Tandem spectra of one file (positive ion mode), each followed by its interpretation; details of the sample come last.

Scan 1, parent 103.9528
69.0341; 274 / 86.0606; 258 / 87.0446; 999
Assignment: No formula scored well. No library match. The spectrum may be mixed. It comes off at 9.8 min. Energy setting: 35.

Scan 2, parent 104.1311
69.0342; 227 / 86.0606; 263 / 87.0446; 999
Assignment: No formula scored well. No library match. The spectrum may be mixed. It comes off at 9.8 min. Energy setting: 35.

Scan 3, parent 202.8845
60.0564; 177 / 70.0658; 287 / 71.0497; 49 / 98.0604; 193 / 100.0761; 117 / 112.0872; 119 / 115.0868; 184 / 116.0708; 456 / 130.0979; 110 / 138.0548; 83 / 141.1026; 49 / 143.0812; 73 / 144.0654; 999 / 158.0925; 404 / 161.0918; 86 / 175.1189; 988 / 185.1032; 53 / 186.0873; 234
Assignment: No formula scored well. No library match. It comes off at 9.8 min. Energy setting: 35.

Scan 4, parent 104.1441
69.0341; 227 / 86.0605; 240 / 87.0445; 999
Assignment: No formula scored well. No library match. The spectrum may be mixed. It comes off at 9.8 min. Energy setting: 35.

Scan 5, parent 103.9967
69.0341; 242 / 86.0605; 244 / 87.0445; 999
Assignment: No formula scored well. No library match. The spectrum may be mixed. It comes off at 9.8 min. Energy setting: 35.

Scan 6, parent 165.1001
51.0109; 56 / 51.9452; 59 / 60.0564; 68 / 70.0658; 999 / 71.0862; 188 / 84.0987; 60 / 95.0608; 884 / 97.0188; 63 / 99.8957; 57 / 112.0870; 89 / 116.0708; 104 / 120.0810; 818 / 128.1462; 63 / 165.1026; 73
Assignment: C9H13N2O+; most likely C9H12N2O as [M+H]+. No structure assigned. It comes off at 9.8 min. Energy setting: 35.

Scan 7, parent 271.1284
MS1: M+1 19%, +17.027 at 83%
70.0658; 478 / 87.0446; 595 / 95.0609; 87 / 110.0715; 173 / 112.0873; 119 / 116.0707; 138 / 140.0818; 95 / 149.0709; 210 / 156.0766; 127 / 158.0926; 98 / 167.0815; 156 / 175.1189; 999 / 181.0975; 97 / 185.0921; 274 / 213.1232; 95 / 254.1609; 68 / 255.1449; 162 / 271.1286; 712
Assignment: Composition C12H19N2O5+; not identified further. This ion alone may not settle the call. It comes off at 9.8 min. Energy setting: 35.

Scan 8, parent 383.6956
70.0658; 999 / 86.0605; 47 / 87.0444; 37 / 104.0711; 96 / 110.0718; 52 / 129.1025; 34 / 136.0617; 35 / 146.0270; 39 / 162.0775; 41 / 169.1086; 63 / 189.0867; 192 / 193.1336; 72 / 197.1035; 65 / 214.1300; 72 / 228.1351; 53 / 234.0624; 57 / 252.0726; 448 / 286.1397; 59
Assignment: Fragments with one fitting formula: 169.1086 C7H13N4O+, 110.0718 C5H8N3+, 104.0711 C4H10NO2+, 70.0658 C4H8N+. No formula scored well. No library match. The spectrum may be mixed. It comes off at 9.8 min. Energy setting: 35.

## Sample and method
Organism or sample type: Bacteroides fragilis
MS platform: Thermo Q-Exactive HF
Sample metadata: time: 24 h; strain: ATCC 25285; method: HILIC-HRMS; material: microbial cells; treatment: 13C-labelled inulin tracer
Data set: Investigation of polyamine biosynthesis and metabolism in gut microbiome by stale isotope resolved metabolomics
